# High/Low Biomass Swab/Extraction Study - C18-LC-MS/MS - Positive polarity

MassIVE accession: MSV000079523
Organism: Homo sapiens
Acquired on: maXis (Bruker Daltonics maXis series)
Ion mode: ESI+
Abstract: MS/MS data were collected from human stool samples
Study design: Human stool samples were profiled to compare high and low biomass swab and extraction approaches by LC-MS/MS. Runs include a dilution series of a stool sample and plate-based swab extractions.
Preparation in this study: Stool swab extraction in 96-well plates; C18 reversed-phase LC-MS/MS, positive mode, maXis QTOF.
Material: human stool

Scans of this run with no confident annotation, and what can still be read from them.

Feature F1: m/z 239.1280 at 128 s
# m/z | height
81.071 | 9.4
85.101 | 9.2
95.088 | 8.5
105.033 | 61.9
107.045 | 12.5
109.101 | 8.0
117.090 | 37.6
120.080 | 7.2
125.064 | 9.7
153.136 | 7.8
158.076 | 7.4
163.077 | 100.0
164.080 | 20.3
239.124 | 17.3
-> Fragment formulas: 163.077 C10H11O2+, 117.090 C6H13O2+, 109.101 C8H13+, 105.033 C7H5O+, 85.101 C6H13+, 81.071 C6H9+. C13H19O4+; most likely C13H18O4 as [M+H]+. No structure assigned. Class: Benzene and substituted derivatives.
Candidates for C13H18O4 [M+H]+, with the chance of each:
  1-(2-hydroxypropoxy)propan-2-yl benzoate, CC(O)COCC(C)OC(=O)c1ccccc1: 0.38
  1-(1-hydroxypropan-2-yloxy)propan-2-yl benzoate, CC(CO)OCC(C)OC(=O)c1ccccc1: 0.09
  not listed: 0.53

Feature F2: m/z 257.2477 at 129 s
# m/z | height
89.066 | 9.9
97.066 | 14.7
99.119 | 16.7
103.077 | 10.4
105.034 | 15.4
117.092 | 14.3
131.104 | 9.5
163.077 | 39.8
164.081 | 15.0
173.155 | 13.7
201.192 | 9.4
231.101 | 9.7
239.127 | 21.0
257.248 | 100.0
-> Best ion formula, uncertain: C16H33O2+.

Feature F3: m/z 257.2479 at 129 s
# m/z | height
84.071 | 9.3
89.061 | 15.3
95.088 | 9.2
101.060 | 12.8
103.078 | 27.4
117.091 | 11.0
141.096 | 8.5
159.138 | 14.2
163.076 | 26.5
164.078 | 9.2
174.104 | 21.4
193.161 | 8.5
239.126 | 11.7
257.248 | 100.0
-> Main product ions: 159.138 C9H19O2+, 117.091 C6H13O2+, 101.060 C5H9O2+. Best ion formula, uncertain: C16H33O2+.

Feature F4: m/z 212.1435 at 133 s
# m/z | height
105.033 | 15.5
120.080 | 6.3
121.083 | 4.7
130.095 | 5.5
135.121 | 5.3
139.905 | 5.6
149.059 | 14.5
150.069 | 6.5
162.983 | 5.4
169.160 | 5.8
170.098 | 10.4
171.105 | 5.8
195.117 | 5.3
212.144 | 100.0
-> Losses from the precursor: NH3 to 195.117. Best ion formula, uncertain: C15H18N+.

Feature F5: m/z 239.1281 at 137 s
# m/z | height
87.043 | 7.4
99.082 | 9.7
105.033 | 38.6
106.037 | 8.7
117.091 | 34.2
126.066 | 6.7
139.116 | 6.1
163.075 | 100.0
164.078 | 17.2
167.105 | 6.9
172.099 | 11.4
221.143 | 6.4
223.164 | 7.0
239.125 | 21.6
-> C13H19O4+; most likely C13H18O4 as [M+H]+. No structure assigned. A better scan would help confirm this.
Candidates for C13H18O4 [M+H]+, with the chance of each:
  1-(2-hydroxypropoxy)propan-2-yl benzoate, CC(O)COCC(C)OC(=O)c1ccccc1: 0.28
  1-(1-hydroxypropan-2-yloxy)propan-2-yl benzoate, CC(CO)OCC(C)OC(=O)c1ccccc1: 0.07
  not listed: 0.65

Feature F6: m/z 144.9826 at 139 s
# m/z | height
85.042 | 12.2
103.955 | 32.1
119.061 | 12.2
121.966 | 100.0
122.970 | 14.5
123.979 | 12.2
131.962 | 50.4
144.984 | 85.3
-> Likely iron adduct ion: FeC3H7NO2+. A better scan would help confirm this.

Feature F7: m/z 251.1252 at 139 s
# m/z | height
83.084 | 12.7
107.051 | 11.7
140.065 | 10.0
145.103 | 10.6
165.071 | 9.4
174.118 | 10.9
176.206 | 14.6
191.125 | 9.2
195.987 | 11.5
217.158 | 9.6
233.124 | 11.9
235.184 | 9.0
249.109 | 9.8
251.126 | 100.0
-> Best ion formula, uncertain: C12H20NaO4+. Another ion of the same compound would help confirm this.

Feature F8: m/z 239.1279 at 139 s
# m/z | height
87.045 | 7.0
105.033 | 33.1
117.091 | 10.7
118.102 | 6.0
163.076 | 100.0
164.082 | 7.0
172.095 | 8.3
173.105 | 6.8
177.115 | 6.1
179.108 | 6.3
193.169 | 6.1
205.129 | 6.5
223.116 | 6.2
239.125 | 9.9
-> C13H19O4+; most likely C13H18O4 as [M+H]+. No structure assigned. A better scan would help confirm this.
Candidates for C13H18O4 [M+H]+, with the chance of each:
  1-(2-hydroxypropoxy)propan-2-yl benzoate, CC(O)COCC(C)OC(=O)c1ccccc1: 0.28
  1-(1-hydroxypropan-2-yloxy)propan-2-yl benzoate, CC(CO)OCC(C)OC(=O)c1ccccc1: 0.07
  not listed: 0.65

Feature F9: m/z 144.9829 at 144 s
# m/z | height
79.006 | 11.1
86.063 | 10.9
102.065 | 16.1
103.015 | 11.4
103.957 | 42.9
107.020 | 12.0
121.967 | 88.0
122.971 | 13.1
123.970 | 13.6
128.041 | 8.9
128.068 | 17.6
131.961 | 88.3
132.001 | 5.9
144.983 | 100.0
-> Likely iron adduct ion: FeC3H7NO2+.

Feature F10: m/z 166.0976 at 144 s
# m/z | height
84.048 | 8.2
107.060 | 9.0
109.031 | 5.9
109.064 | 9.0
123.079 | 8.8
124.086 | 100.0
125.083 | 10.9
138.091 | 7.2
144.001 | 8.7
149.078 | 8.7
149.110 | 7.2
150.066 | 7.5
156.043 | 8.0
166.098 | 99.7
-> Losses from the precursor: C2H2O to 124.086. Assigned ions: 124.086 C6H10N3+, 107.060 C6H7N2+. Best ion formula, uncertain: C8H12N3O+.
Candidates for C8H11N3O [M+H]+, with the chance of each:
  CC(=O)Nc1cc(C)cc(N)n1 (in silico): 0.08
  CC(=O)Nc1nc(N)ccc1C (in silico): 0.03
  CC(=O)Nc1ccc(C)c(N)n1 (in silico): 0.03
  not listed: 0.86

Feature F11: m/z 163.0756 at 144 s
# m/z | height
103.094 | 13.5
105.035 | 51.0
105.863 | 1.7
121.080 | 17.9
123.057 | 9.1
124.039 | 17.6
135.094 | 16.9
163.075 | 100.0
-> C10H11O2+; most likely C10H10O2 as [M+H]+. No structure assigned.

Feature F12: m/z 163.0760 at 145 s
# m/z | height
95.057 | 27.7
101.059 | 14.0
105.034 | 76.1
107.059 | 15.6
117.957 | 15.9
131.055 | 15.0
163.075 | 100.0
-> Best ion formula, uncertain: C10H11O2+.

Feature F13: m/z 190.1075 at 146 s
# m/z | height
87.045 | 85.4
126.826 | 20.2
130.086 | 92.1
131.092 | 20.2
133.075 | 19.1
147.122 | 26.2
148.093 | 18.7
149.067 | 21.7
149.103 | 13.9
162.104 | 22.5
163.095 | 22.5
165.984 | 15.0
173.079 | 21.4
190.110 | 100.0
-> Losses from the precursor: C2H4O2 to 130.086. Low-mass fragments fit 87.045 C4H7O2+. Formula candidates: C8H16NO4+, score 0.61. If right, neutral C8H15NO4, [M+H]+. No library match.

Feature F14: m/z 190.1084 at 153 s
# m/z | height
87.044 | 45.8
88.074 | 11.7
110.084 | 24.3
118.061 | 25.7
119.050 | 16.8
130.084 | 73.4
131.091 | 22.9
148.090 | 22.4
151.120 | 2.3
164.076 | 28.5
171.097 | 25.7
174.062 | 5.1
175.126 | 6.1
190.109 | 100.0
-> Best ion formula, uncertain: C8H16NO4+. A better scan would help confirm this.

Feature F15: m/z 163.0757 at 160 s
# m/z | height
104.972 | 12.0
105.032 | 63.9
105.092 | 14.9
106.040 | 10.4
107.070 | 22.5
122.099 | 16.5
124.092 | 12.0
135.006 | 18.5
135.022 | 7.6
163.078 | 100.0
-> Formula: undetermined. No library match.

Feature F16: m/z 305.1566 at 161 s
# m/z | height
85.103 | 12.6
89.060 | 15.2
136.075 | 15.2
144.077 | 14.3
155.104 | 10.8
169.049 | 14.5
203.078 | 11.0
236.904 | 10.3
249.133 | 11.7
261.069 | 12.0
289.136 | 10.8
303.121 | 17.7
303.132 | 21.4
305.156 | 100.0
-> Low-mass fragments fit 89.060 C4H9O2+, 85.103 C6H13+. Possible markers: 89.060 (polyethylene glycol unit). Formula: undetermined. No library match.

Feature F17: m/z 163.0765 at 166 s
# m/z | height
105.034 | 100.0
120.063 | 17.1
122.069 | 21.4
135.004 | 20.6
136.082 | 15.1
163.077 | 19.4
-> C10H11O2+; most likely C10H10O2 as [M+H]+. No structure assigned. A better scan would help confirm this.
Candidates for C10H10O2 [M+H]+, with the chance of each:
  Benzoylacetone, CC(=O)CC(=O)c1ccccc1: 0.29
  Allyl benzoate, C=CCOC(=O)c1ccccc1: 0.06
  not listed: 0.65

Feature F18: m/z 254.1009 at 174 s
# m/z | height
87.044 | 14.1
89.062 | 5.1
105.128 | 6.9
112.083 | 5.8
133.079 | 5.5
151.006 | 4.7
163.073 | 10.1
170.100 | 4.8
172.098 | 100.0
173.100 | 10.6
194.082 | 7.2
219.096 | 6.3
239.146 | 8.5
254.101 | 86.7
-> Peaks explained: 194.082 C10H12NO3+, 172.098 C8H14NO3+, 163.073 C8H12NaO2+, 87.044 C4H7O2+. Best ion formula, uncertain: C10H17NNaO5+.
Candidates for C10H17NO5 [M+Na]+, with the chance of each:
  2-[acetyl(2-acetyloxyethyl)amino]ethyl acetate, CC(=O)OCCN(CCOC(C)=O)C(C)=O: 0.38
  not listed: 0.62

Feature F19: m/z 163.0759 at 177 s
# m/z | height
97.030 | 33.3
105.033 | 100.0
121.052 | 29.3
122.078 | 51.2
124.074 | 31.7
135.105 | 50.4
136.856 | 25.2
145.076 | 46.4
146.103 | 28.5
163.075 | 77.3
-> Best ion formula, uncertain: C10H11O2+.

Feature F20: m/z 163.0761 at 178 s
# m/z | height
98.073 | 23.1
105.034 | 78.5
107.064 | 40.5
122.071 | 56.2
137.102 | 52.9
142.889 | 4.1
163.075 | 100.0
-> Best ion formula, uncertain: C10H11O2+.

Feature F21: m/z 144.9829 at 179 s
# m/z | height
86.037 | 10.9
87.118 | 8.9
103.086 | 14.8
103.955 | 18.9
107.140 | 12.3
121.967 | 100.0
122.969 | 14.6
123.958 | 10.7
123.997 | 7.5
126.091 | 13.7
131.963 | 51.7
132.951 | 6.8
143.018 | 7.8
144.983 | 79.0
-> Likely chromium adduct ion: CrC2H7NO3+.

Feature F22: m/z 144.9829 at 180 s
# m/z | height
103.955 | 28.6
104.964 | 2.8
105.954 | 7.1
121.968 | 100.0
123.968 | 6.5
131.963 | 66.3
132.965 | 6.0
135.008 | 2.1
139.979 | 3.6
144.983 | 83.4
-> Reads as inorganic or metal-containing ion.

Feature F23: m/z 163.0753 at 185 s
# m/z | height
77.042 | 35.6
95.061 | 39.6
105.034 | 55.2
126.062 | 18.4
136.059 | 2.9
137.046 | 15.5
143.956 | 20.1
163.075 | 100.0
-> C10H11O2+; most likely C10H10O2 as [M+H]+. No structure assigned.

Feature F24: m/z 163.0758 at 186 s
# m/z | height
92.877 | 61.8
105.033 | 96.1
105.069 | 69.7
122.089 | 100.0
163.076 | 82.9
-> C10H11O2+; most likely C10H10O2 as [M+H]+. No structure assigned.
Candidates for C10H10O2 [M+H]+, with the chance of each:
  Benzoylacetone, CC(=O)CC(=O)c1ccccc1: 0.25
  Allyl benzoate, C=CCOC(=O)c1ccccc1: 0.08
  oxetan-2-yl(phenyl)methanone, O=C(c1ccccc1)C1CCO1: 0.06
  not listed: 0.61

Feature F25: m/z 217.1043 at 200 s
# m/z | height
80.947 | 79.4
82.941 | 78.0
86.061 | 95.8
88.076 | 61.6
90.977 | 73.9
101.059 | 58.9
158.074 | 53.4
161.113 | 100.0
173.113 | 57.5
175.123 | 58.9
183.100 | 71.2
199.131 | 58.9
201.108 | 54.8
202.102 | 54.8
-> Losses from the precursor: CO2 to 173.113. Low-mass fragments fit 88.076 C4H10NO+. Formula: undetermined. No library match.

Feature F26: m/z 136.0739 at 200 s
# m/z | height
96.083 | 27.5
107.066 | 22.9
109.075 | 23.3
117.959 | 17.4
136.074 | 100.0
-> Best ion formula, uncertain: C6H11NNaO+. Another ion of the same compound would help confirm this.

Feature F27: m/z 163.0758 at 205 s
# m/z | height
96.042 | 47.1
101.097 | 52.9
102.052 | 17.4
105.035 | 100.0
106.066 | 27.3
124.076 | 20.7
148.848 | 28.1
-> Best ion formula, uncertain: C10H11O2+. Some main peaks are unassigned, so the spectrum may be mixed.

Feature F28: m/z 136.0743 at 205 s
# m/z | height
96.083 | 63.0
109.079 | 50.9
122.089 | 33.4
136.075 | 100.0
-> Ion formula C6H11NNaO+; adduct and structure open. Another ion of the same compound would help confirm this.

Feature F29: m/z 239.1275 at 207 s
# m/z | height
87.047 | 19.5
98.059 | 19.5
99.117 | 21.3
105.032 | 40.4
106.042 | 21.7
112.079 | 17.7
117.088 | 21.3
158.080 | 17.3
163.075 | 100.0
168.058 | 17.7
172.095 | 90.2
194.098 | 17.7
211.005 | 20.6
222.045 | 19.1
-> Best ion formula, uncertain: C13H19O4+. A better scan would help confirm this. Some main peaks are unassigned, so the spectrum may be mixed.
